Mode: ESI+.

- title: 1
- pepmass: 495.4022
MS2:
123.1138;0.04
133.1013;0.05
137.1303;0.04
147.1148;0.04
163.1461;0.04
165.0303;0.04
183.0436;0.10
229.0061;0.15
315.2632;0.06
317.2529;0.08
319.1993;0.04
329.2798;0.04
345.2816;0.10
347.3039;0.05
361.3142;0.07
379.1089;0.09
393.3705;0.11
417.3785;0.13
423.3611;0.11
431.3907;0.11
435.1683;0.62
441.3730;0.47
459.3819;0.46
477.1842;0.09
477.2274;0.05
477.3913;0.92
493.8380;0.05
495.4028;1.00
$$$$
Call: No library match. Formula: undetermined. Mass differences fit H2O to 477.3913, 2 H2O to 459.3819, 3 H2O to 441.3730. Fragments with one fitting formula: 133.1013 C10H13+. Observed at 1.9 min.

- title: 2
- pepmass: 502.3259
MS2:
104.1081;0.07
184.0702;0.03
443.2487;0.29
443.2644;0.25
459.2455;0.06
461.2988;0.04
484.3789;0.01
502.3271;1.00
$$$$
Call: Composition C24H50NNaO6P+; not identified further. A better scan would help confirm this. Observed at 1.9 min.

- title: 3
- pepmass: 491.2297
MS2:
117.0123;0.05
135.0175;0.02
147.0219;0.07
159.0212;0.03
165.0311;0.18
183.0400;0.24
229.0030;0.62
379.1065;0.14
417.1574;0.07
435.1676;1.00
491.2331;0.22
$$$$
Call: Best ion formula, uncertain: C23H41O7P2+. Class: Benzene and substituted derivatives. (p = 0.59). Observed at 1.8 min.
Peak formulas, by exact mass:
- 491.2331 = C23H41O7P2+ (precursor)
- 435.1676 = C19H33O7P2+ (C4H8 lost)
- 417.1574 = C19H31O6P2+ (C4H10O lost)
- 379.1065 = C15H25O7P2+ (C8H16 lost)
- 229.0030 = C5H11O6P2+
- 165.0311 = C5H10O4P+

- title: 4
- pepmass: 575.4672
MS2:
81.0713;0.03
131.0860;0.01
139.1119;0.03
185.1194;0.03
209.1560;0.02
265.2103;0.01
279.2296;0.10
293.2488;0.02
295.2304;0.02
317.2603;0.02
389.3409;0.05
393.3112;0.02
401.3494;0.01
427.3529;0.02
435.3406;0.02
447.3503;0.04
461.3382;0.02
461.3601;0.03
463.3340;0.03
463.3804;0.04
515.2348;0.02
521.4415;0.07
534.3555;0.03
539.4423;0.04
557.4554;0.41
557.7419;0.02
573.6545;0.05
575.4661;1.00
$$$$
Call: Best ion formula, uncertain: C36H63O5+. (p = 0.63). Observed at 1.9 min.
Peak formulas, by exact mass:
- 575.4661 = C36H63O5+ (precursor)
- 557.4554 = C36H61O4+ (H2O lost)
- 463.3804 = C29H51O4+ (C7H12O lost)
- 389.3409 = C26H45O2+ (C10H18O3 lost)
- 293.2488 = C19H33O2+
- 139.1119 = C9H15O+

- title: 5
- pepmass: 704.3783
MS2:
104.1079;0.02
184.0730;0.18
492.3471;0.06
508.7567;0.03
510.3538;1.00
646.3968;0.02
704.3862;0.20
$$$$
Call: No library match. Ranked ion formulas (unconfirmed): C41H54NO9+ (score 0.16, explains 85%). Observed at 1.9 min.

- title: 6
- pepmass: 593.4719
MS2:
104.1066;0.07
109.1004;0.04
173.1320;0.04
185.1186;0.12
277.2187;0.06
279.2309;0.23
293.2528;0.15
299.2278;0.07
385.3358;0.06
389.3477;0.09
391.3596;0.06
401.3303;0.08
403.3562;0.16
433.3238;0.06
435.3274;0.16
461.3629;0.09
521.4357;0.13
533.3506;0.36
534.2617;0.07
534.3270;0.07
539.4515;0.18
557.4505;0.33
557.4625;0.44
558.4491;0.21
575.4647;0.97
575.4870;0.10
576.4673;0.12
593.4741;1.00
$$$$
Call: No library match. Formula: undetermined. Mass differences fit H2O to 575.4647, 2 H2O to 557.4505. Fragments with one fitting formula: 104.1066 C5H14NO+. Observed at 1.9 min.

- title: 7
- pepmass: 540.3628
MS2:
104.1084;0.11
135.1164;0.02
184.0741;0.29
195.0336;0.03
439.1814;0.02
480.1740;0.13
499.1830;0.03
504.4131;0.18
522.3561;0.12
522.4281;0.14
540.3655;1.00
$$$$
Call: Composition C26H55NO8P+; not identified further. A better scan would help confirm this. Observed at 1.8 min.

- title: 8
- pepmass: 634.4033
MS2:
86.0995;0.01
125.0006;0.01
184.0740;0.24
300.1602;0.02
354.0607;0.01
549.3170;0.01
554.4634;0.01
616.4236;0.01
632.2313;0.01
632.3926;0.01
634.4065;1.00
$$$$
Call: Tentatively the lipid PC 24:2;O (C32H60NO9P, [M+H]+). (p = 0.84). Observed at 1.9 min.
Peak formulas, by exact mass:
- 634.4065 = C32H61NO9P+ (precursor)
- 300.1602 = C18H22NO3+
- 184.0740 = C5H15NO4P+

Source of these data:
Organism listed for the study: Homo sapiens/Rattus norvegicus
Method: QTOF positive mode
Project: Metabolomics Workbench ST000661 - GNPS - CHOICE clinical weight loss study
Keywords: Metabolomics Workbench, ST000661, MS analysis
